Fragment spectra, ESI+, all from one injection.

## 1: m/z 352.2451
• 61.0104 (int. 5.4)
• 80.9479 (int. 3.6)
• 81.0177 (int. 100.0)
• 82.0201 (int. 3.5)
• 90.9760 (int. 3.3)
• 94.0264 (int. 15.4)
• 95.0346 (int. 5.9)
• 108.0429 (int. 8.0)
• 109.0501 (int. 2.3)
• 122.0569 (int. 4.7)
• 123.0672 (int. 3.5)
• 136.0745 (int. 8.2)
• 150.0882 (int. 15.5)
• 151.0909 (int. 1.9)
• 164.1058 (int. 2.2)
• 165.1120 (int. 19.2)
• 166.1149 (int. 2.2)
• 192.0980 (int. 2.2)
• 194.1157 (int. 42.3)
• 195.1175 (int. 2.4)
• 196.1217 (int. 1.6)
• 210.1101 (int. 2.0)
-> Ion C18H35NNaO4+, likely [M+Na]+ of C18H35NO4; structure open. Eluted at 1068 s.
Possible structures for C18H35NO4 [M+Na]+ (probability): CCCCCCCCC1OOC(CCCCCCCC(N)=O)O1 (in silico) 0.19; not listed 0.81
Annotated peaks: 81.0177 CH5O4+; 94.0264 C3H5NNaO+; 95.0346 C2H7O4+; 108.0429 C4H7NNaO+; 122.0569 C5H9NNaO+; 165.1120 C7H17O4+; 194.1157 C9H17NNaO2+

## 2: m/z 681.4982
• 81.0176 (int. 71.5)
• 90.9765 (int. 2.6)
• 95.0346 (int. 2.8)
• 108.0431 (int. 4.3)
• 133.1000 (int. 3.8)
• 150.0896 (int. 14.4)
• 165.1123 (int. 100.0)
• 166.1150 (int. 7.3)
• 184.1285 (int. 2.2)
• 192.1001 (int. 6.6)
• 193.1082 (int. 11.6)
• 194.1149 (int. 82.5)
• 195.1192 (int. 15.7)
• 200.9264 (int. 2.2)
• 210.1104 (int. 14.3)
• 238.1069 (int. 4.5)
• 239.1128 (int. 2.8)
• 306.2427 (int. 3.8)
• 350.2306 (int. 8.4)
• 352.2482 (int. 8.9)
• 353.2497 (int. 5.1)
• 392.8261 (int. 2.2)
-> Best ion formula, uncertain: C36H70N2NaO8+. This ion alone may not settle the call. Eluted at 1055 s.
Annotated peaks: 81.0176 CH5O4+; 108.0431 C4H7NNaO+; 150.0896 C7H13NNaO+; 165.1123 C7H17O4+; 192.1001 C9H15NNaO2+; 193.1082 C8H17O5+; 194.1149 C9H17NNaO2+; 210.1104 C9H17NNaO3+; 238.1069 C12H16NO4+; 350.2306 C18H33NNaO4+; 353.2497 C24H33O2+

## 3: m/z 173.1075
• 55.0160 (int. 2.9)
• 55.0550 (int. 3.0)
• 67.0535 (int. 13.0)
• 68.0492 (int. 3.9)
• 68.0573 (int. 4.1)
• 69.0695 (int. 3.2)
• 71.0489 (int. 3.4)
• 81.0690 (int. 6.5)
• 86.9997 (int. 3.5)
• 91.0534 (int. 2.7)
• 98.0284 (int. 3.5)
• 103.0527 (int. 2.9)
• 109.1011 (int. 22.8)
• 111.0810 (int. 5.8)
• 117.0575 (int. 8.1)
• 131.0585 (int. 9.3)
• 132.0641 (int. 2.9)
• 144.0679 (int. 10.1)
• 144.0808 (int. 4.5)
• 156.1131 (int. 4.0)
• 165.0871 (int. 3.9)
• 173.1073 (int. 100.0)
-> Best ion formula, uncertain: C11H13N2+. Eluted at 1061 s.

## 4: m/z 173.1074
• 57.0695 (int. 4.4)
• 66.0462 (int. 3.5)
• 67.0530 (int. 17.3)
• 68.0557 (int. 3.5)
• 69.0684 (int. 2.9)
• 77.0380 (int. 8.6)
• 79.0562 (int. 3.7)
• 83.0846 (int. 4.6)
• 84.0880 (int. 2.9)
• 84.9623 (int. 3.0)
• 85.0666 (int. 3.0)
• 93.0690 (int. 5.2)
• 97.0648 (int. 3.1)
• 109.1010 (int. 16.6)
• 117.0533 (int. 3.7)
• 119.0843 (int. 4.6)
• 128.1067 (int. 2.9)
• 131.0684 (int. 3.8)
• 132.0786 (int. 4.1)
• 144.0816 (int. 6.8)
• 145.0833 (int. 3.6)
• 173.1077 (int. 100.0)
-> Best ion formula, uncertain: C11H13N2+. Eluted at 1060 s.

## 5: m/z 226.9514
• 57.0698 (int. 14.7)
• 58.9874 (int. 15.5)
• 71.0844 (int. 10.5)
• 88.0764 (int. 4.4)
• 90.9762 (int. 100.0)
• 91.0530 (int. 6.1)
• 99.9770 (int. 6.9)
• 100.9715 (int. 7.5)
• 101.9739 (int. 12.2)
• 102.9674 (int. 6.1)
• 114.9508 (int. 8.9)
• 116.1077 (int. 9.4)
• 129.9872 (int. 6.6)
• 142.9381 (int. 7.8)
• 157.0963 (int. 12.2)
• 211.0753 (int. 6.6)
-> Reads as inorganic or metal-containing ion. Eluted at 1059 s.

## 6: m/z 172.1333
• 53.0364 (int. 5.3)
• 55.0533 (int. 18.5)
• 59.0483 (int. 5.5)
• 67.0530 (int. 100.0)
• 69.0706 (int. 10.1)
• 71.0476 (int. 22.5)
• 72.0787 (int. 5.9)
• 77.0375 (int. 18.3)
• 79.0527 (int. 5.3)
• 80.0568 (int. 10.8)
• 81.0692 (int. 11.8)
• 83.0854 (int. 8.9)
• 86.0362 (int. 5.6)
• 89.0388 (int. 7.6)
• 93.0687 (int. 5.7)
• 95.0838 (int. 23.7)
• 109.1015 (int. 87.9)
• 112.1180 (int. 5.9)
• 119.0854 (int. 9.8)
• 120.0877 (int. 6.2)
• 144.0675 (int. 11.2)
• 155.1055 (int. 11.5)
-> The ion is C9H18NO2+. This scan alone may not settle the call. Eluted at 1071 s.

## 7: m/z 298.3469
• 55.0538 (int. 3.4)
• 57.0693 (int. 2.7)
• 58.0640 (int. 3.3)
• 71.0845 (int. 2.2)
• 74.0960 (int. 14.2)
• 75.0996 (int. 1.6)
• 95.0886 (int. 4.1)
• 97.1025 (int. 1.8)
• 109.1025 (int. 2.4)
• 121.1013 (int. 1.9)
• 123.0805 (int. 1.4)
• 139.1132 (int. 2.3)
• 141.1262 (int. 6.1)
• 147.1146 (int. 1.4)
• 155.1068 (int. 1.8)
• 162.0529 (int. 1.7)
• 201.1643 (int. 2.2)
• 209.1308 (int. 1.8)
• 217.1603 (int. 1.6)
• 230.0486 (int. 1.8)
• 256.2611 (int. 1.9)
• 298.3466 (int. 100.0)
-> The ion is C20H44N+. Eluted at 1059 s.

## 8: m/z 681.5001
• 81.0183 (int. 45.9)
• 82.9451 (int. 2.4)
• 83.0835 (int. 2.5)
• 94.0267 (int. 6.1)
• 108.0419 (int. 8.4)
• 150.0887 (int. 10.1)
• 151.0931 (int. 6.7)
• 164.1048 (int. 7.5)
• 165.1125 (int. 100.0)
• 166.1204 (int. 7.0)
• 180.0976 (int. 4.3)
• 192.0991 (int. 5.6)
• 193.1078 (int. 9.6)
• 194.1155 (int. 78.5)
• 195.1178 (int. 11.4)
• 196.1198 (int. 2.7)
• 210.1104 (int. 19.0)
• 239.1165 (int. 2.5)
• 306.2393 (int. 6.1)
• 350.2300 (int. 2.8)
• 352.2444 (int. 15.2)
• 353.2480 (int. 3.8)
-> Best ion formula, uncertain: C36H70N2NaO8+. This ion alone may not settle the call. Eluted at 1056 s.
Annotated peaks: 81.0183 CH5O4+; 94.0267 C3H5NNaO+; 108.0419 C4H7NNaO+; 150.0887 C7H13NNaO+; 164.1048 C8H15NNaO+; 165.1125 C7H17O4+; 166.1204 C8H17NNaO+; 192.0991 C9H15NNaO2+; 193.1078 C8H17O5+; 194.1155 C9H17NNaO2+; 210.1104 C9H17NNaO3+; 306.2393 C17H33NNaO2+

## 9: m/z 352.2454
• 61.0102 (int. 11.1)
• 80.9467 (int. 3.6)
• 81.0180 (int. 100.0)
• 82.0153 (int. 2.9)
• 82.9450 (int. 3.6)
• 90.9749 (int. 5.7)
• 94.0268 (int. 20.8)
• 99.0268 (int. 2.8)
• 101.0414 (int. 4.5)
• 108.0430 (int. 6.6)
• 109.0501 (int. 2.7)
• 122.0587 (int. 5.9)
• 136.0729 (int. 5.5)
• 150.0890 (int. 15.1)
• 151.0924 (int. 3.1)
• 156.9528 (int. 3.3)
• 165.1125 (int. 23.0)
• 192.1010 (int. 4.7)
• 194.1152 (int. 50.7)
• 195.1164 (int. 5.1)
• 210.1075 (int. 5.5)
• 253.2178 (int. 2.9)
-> Ion C18H35NNaO4+, likely [M+Na]+ of C18H35NO4; structure open. Eluted at 1067 s.
Possible structures for C18H35NO4 [M+Na]+ (probability): CCCCCCCCC1OOC(CCCCCCCC(N)=O)O1 (in silico) 0.19; not listed 0.81
Annotated peaks: 81.0180 CH5O4+; 94.0268 C3H5NNaO+; 108.0430 C4H7NNaO+; 122.0587 C5H9NNaO+; 136.0729 C6H11NNaO+; 150.0890 C7H13NNaO+; 165.1125 C7H17O4+; 194.1152 C9H17NNaO2+

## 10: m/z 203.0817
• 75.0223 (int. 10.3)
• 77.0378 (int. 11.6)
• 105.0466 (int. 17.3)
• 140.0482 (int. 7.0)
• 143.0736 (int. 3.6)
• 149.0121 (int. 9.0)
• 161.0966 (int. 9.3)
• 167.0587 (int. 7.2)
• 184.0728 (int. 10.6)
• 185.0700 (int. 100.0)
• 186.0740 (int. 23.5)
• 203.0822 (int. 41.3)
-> The ion is C11H11N2O2+. This scan alone may not settle the call. Eluted at 1066 s.

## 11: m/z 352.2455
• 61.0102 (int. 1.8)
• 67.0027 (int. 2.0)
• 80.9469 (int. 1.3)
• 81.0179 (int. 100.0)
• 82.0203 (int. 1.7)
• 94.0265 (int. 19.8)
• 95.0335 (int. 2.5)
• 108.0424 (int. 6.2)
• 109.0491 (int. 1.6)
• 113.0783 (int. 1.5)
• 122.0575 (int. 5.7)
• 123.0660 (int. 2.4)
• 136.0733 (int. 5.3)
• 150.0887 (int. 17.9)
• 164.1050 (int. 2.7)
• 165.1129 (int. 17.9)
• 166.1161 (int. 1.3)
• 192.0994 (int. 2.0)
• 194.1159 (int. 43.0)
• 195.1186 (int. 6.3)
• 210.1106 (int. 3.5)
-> Ion C18H35NNaO4+, likely [M+Na]+ of C18H35NO4; structure open. Eluted at 1069 s.
Possible structures for C18H35NO4 [M+Na]+ (probability): CCCCCCCCC1OOC(CCCCCCCC(N)=O)O1 (in silico) 0.19; not listed 0.81
Annotated peaks: 81.0179 CH5O4+; 94.0265 C3H5NNaO+; 108.0424 C4H7NNaO+; 122.0575 C5H9NNaO+; 136.0733 C6H11NNaO+; 150.0887 C7H13NNaO+; 165.1129 C7H17O4+; 194.1159 C9H17NNaO2+

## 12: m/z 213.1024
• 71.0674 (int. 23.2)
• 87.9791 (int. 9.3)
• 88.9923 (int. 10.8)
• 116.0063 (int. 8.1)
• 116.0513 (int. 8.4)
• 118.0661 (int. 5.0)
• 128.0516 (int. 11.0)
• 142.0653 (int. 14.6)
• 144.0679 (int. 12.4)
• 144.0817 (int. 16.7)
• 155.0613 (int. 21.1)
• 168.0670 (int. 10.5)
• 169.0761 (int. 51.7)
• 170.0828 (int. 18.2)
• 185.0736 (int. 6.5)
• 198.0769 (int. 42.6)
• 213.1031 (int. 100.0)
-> The ion is C13H13N2O+. This scan alone may not settle the call. Eluted at 1059 s.

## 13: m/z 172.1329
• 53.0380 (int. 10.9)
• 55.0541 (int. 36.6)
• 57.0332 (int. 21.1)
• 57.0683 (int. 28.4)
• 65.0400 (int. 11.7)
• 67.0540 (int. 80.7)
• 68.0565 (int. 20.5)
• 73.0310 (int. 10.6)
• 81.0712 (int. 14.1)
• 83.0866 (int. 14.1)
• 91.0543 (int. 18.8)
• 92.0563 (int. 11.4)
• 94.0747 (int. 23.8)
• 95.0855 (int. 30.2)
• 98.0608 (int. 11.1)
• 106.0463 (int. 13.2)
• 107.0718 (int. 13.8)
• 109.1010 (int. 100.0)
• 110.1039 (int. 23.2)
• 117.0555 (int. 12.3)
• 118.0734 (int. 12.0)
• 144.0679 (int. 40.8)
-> Ion C9H18NO2+, likely [M+H]+ of C9H17NO2; structure open. Eluted at 1069 s.
Possible structures for C9H17NO2 [M+H]+ (probability): gabapentin, NCC1(CC(=O)O)CCCCC1 0.10; not listed 0.90
Annotated peaks: 53.0380 C4H5+; 55.0541 C4H7+; 57.0332 C3H5O+; 67.0540 C5H7+; 83.0866 C6H11+; 91.0543 C7H7+; 95.0855 C7H11+; 98.0608 C5H8NO+; 109.1010 C8H13+

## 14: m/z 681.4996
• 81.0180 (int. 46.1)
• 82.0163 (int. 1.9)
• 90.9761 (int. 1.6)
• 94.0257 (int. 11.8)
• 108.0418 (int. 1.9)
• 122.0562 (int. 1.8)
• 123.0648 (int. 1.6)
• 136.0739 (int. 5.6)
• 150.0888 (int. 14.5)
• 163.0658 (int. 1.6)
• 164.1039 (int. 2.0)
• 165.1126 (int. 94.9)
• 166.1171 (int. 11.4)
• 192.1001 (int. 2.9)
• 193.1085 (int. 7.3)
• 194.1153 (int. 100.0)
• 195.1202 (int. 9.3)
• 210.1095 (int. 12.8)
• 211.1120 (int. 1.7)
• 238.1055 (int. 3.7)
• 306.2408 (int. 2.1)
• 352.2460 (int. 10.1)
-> Best ion formula, uncertain: C36H70N2NaO8+. This ion alone may not settle the call. Eluted at 1070 s.
Annotated peaks: 81.0180 CH5O4+; 94.0257 C3H5NNaO+; 136.0739 C6H11NNaO+; 150.0888 C7H13NNaO+; 165.1126 C7H17O4+; 194.1153 C9H17NNaO2+; 210.1095 C9H17NNaO3+; 352.2460 C18H35NNaO4+

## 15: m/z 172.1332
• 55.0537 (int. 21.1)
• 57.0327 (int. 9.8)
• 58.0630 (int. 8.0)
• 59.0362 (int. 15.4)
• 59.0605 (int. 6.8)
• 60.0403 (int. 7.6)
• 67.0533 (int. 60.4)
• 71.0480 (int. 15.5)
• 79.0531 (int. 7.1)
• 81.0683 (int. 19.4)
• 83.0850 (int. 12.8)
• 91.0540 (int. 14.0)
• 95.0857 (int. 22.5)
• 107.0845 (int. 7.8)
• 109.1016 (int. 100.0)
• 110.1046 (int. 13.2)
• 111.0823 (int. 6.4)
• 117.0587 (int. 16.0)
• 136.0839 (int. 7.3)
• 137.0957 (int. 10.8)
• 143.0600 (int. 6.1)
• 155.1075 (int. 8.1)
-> Ion C9H18NO2+, likely [M+H]+ of C9H17NO2; structure open. This scan alone may not settle the call. Eluted at 1070 s.
Possible structures for C9H17NO2 [M+H]+ (probability): 9-oxononanamide, NC(=O)CCCCCCCC=O 0.19; not listed 0.81
Annotated peaks: 55.0537 C4H7+; 57.0327 C3H5O+; 83.0850 C6H11+; 91.0540 C7H7+; 95.0857 C7H11+; 109.1016 C8H13+; 137.0957 C9H13O+; 155.1075 C9H15O2+

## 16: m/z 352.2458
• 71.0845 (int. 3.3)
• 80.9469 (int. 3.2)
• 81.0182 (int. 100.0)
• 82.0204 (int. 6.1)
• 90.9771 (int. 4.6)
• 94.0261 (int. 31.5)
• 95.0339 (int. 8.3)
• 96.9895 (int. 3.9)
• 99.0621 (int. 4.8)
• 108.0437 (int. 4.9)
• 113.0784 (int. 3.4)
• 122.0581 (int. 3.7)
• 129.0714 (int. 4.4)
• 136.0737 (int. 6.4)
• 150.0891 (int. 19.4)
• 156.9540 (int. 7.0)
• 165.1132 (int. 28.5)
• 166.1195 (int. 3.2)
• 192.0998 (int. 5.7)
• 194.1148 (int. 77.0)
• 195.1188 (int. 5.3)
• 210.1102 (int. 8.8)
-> Ion C18H35NNaO4+, likely [M+Na]+ of C18H35NO4; structure open. Eluted at 1068 s.
Possible structures for C18H35NO4 [M+Na]+ (probability): CCCCCCCCC1OOC(CCCCCCCC(N)=O)O1 (in silico) 0.19; not listed 0.81
Annotated peaks: 81.0182 CH5O4+; 94.0261 C3H5NNaO+; 95.0339 C2H7O4+; 108.0437 C6H6NO+; 136.0737 C6H11NNaO+; 150.0891 C7H13NNaO+; 165.1132 C7H17O4+; 192.0998 C9H15NNaO2+; 194.1148 C9H17NNaO2+; 210.1102 C9H17NNaO3+

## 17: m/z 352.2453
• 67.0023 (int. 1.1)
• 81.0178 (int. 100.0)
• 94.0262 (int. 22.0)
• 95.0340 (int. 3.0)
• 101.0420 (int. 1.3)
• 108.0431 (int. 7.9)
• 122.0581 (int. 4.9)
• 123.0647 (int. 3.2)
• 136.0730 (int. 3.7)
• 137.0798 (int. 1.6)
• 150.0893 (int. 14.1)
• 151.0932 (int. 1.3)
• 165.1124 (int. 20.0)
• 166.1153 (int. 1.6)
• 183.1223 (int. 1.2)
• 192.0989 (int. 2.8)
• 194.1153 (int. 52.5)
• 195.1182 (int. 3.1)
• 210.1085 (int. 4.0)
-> Ion C18H35NNaO4+, likely [M+Na]+ of C18H35NO4; structure open. Eluted at 1070 s.
Possible structures for C18H35NO4 [M+Na]+ (probability): CCCCCCCCC1OOC(CCCCCCCC(N)=O)O1 (in silico) 0.19; not listed 0.81
Annotated peaks: 81.0178 CH5O4+; 94.0262 C3H5NNaO+; 108.0431 C4H7NNaO+; 122.0581 C5H9NNaO+; 150.0893 C7H13NNaO+; 165.1124 C7H17O4+; 194.1153 C9H17NNaO2+

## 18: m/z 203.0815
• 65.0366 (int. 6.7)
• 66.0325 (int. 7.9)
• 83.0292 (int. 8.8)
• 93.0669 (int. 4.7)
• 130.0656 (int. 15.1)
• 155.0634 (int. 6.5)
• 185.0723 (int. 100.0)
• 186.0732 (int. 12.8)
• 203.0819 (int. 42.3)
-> The ion is C11H11N2O2+. This scan alone may not settle the call. Eluted at 1065 s.

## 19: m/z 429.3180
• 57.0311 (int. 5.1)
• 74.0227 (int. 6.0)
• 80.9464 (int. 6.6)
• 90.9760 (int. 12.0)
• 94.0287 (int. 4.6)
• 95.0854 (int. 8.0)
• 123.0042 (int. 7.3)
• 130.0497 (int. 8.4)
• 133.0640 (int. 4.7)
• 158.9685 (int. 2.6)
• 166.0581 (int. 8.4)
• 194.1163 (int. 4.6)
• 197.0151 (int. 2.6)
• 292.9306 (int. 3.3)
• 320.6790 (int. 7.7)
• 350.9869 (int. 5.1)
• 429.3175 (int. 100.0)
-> Small ions: 130.0497 C5H8NO3+, 95.0854 C7H11+. No formula scored well. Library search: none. Eluted at 1060 s.

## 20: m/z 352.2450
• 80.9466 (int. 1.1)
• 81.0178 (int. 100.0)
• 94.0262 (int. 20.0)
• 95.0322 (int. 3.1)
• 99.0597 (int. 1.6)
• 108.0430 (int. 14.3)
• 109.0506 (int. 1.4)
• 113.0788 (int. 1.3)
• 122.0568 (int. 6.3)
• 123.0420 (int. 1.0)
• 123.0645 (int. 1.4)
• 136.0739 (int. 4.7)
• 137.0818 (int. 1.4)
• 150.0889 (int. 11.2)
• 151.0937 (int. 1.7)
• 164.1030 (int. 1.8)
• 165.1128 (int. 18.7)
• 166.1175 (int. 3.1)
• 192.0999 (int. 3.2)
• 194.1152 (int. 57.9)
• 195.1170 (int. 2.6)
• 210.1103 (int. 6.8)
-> Ion C18H35NNaO4+, likely [M+Na]+ of C18H35NO4; structure open. Eluted at 1055 s.
Possible structures for C18H35NO4 [M+Na]+ (probability): CCCCCCCCC1OOC(CCCCCCCC(N)=O)O1 (in silico) 0.19; not listed 0.81
Annotated peaks: 81.0178 CH5O4+; 94.0262 C3H5NNaO+; 108.0430 C4H7NNaO+; 122.0568 C5H9NNaO+; 136.0739 C6H11NNaO+; 150.0889 C7H13NNaO+; 165.1128 C7H17O4+; 194.1152 C9H17NNaO2+; 210.1103 C9H17NNaO3+

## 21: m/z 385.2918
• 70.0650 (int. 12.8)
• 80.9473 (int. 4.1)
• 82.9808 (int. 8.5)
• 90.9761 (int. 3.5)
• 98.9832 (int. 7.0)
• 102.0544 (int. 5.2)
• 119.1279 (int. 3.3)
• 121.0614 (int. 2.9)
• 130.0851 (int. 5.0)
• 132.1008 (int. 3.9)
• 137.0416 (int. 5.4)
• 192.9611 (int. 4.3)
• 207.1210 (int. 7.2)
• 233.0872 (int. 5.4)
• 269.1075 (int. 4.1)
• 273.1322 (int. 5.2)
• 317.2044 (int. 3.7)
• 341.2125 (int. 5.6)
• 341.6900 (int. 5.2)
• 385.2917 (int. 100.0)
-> Small ions: 102.0544 C4H8NO2+, 70.0650 C4H8N+. Commonly read as 70.0650 (proline immonium), though other structures fit. No formula scored well. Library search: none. Eluted at 1063 s.

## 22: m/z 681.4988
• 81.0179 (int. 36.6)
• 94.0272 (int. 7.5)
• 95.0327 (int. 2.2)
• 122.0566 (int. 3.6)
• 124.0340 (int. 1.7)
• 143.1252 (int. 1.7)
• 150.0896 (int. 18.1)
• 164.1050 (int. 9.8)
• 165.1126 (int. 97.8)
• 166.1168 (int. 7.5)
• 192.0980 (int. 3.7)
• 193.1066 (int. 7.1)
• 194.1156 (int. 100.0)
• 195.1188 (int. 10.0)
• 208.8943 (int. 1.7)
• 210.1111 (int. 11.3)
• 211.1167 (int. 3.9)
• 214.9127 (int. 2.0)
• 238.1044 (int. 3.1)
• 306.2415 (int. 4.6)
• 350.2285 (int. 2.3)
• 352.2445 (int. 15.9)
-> Best ion formula, uncertain: C36H70N2NaO8+. This ion alone may not settle the call. Eluted at 1069 s.
Annotated peaks: 81.0179 CH5O4+; 94.0272 C3H5NNaO+; 150.0896 C7H13NNaO+; 164.1050 C8H15NNaO+; 165.1126 C7H17O4+; 193.1066 C8H17O5+; 194.1156 C9H17NNaO2+; 210.1111 C9H17NNaO3+; 306.2415 C17H33NNaO2+

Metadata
Organism: Pseudomonas aeruginosa
MS platform: timsTOF Pro
Sample: extract: methanol; medium: LB medium; method: reversed-phase C18 LC-MS, ESI positive, timsTOF Pro; strain: isolate F2224; time: grown to OD600 about 2; material: bacterial cell pellet
Study: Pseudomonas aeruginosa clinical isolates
